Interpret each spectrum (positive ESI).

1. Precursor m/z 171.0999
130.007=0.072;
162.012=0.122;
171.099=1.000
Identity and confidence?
Tentative composition C7H16NaO3+. A better scan would help confirm this. RT = 128 s

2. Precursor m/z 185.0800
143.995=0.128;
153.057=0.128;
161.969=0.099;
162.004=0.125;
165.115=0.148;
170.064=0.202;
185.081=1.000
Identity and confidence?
Composition C9H13O4+; not identified further. A better scan would help confirm this. RT = 130 s

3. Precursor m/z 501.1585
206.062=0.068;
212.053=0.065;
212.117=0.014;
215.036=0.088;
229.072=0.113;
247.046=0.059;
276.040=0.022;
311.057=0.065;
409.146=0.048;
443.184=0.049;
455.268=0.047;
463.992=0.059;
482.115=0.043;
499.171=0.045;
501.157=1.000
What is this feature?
Tentative composition C20H30NaO13+. A better scan would help confirm this. RT = 136 s

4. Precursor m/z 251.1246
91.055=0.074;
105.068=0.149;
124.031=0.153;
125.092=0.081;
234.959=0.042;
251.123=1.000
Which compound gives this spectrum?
Tentative composition C12H20NaO4+. (p = 0.88). RT = 141 s.
Peak formulas, by exact mass: 251.123 C12H20NaO4+ (precursor) | 125.092 C6H14NaO+ | 91.055 C7H7+

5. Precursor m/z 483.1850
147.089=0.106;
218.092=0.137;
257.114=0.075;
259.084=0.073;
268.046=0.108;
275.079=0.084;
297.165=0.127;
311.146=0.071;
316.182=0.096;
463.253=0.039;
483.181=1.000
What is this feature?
Tentative composition C21H32NaO11+. Another ion of the same compound would help confirm this. RT = 151 s

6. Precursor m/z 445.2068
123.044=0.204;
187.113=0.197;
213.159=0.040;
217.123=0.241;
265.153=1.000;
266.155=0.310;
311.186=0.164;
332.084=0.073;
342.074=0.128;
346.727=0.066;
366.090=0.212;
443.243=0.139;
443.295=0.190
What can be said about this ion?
Composition C21H33O10+; not identified further. A better scan would help confirm this. Much of the strong signal is not assigned to this ion. RT = 152 s

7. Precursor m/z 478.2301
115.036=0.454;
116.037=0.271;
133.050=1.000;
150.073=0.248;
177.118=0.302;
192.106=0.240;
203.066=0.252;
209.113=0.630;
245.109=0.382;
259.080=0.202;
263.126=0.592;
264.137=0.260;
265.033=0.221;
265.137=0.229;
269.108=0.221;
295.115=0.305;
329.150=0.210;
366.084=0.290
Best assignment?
Composition C21H36NO11+; not identified further. A better scan would help confirm this. Much of the strong signal is not assigned to this ion. RT = 155 s

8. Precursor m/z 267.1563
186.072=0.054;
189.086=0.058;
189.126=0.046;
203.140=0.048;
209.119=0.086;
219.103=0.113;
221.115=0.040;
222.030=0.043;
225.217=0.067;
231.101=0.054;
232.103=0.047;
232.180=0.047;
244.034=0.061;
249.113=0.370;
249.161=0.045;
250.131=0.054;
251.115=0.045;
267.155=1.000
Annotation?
Losses from the precursor: NH3 to 250.131, C2H6O to 221.115, CH2O2 + H2O to 203.140. RT = 156 s

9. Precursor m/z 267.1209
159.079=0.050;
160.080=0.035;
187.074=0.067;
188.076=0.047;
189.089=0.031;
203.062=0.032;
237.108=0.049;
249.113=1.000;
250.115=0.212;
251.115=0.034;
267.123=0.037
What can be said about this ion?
C14H19O5+; most likely C14H18O5 as [M+H]+. No structure assigned. A better scan would help confirm this. (p = 0.71). RT = 163 s.
Peak formulas, by exact mass: 267.123 C14H19O5+ (precursor) | 249.113 C14H17O4+ (H2O lost) | 187.074 C12H11O2+ (C2H8O3 lost) | 159.079 C11H11O+

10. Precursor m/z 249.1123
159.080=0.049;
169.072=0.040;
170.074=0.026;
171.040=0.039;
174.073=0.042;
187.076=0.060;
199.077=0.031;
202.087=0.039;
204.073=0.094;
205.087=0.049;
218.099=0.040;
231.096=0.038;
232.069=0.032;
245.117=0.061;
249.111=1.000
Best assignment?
Tentative composition C14H17O4+. A better scan would help confirm this. RT = 164 s

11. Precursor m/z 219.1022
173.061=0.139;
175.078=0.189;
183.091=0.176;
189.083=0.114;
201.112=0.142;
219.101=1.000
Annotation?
Tentative composition C13H15O3+. A better scan would help confirm this. RT = 165 s

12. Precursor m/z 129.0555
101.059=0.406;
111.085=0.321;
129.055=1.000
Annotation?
C6H9O3+; most likely C6H8O3 as [M+H]+. No structure assigned. A better scan would help confirm this. (p = 0.72). RT = 166 s.
Chance of each structure for C6H8O3 [M+H]+: Furaneol, CC1=C(O)C(=O)C(C)O1 (0.30) | 5-hydroxy-3,4-dimethyl-3H-furan-2-one, CC1=C(O)OC(=O)C1C (0.03) | none of these (0.67)
Peak formulas, by exact mass: 129.055 C6H9O3+ (precursor) | 101.059 C5H9O2+ (CO lost)

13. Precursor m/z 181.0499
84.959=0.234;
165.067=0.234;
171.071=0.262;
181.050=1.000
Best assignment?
Tentative composition C9H9O4+. A better scan would help confirm this. RT = 166 s

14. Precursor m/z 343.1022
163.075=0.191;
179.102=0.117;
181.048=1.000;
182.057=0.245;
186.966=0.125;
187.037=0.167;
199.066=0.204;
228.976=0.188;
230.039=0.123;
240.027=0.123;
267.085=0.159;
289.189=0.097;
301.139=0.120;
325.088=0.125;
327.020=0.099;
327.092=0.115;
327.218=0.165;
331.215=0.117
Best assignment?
Tentative composition C15H19O9+. A better scan would help confirm this. Much of the strong signal is not assigned to this ion. RT = 170 s

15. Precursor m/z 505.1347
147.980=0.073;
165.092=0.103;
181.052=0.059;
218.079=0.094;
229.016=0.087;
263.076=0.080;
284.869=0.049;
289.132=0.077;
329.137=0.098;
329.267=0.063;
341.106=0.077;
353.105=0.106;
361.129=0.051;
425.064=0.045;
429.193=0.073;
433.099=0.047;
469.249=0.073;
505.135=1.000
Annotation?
Tentative composition C22H26NaO12+. A better scan would help confirm this. RT = 171 s

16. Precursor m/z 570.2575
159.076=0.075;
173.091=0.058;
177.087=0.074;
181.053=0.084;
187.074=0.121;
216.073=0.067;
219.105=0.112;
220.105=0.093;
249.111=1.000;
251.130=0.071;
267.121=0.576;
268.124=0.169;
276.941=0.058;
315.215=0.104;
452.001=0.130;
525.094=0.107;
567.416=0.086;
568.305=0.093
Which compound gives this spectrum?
[M+NH4]+ of C27H36O12; probably Lyoniside, COc1cc(C2c3c(cc(OC)c(O)c3OC)CC(CO)C2COC2OCC(O)C(O)C2O)cc(OC)c1O or a near isomer. A better scan would help confirm this. (p = 0.73). RT = 172 s.
Chance of each structure for C27H36O12 [M+NH4]+: Lyoniside, COc1cc(C2c3c(cc(OC)c(O)c3OC)CC(CO)C2COC2OCC(O)C(O)C2O)cc(OC)c1O (0.24) | COc1cc(C2c3c(cc(OC)c(OC4OCC(O)C(O)C4O)c3OC)CC(CO)C2CO)cc(OC)c1O (0.03) | none of these (0.73)
Peak formulas, by exact mass: 315.215 C17H31O5+ | 267.121 C14H19O5+ | 249.111 C14H17O4+ | 187.074 C12H11O2+

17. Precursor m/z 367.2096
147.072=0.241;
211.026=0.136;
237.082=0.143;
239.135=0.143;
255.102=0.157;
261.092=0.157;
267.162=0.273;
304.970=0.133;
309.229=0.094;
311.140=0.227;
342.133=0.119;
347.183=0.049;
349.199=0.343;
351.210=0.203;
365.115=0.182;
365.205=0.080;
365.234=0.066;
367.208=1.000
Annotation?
Tentative composition C18H32NaO6+. A better scan would help confirm this. Much of the strong signal is not assigned to this ion. RT = 173 s

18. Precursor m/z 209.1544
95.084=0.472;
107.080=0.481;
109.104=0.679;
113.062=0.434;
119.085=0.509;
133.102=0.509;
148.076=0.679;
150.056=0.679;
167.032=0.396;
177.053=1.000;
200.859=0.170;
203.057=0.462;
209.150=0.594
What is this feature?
Composition C13H21O2+; not identified further. A better scan would help confirm this. RT = 180 s

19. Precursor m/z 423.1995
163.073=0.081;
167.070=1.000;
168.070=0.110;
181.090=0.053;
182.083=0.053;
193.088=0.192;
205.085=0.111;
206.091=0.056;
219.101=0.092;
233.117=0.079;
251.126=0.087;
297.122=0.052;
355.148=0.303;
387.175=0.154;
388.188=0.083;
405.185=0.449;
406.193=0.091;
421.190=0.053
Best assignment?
Composition C22H31O8+; not identified further. A better scan would help confirm this. RT = 181 s

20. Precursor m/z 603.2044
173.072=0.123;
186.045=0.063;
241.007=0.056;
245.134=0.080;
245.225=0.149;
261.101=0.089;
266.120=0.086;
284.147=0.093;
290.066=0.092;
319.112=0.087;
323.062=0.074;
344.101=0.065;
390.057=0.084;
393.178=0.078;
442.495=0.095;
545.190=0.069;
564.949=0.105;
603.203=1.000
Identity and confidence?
Tentative composition C28H36NaO13+. A better scan would help confirm this. (p = 0.82). RT = 182 s.
Peak formulas, by exact mass: 603.203 C28H36NaO13+ (precursor) | 393.178 C17H29O10+ | 323.062 C11H15O11+

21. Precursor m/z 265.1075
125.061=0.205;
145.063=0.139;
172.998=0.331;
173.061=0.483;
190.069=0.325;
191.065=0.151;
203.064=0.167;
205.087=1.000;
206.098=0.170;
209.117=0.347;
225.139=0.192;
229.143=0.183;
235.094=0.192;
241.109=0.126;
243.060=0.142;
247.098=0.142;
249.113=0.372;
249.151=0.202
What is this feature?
Composition C14H17O5+; not identified further. A better scan would help confirm this. RT = 185 s

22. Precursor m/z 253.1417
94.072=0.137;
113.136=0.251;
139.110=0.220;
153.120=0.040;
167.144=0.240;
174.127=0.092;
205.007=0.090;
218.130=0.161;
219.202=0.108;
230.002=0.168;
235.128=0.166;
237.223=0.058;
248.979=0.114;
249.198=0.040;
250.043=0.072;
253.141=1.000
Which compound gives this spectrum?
Tentative composition C12H22NaO4+. A better scan would help confirm this. RT = 186 s

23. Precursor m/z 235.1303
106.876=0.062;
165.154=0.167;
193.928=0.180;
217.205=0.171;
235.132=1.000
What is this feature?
Tentative composition C12H20NaO3+. A better scan would help confirm this. RT = 186 s

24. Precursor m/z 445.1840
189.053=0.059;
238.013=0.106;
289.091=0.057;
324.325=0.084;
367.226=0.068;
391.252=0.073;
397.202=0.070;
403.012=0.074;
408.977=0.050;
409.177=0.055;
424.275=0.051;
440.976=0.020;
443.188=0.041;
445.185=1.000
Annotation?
Tentative composition C22H30NaO8+. A better scan would help confirm this. RT = 188 s

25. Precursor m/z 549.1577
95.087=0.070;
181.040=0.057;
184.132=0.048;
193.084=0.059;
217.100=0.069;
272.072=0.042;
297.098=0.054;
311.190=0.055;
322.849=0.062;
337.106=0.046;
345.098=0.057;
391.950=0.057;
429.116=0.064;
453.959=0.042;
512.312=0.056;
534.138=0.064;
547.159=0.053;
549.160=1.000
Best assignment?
Tentative composition C24H30NaO13+. A better scan would help confirm this. RT = 194 s

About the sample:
Instrument: maXis
Run type: blank
Study: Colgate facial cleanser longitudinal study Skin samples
Keywords: Facial cleanser, skin, temporal
MassIVE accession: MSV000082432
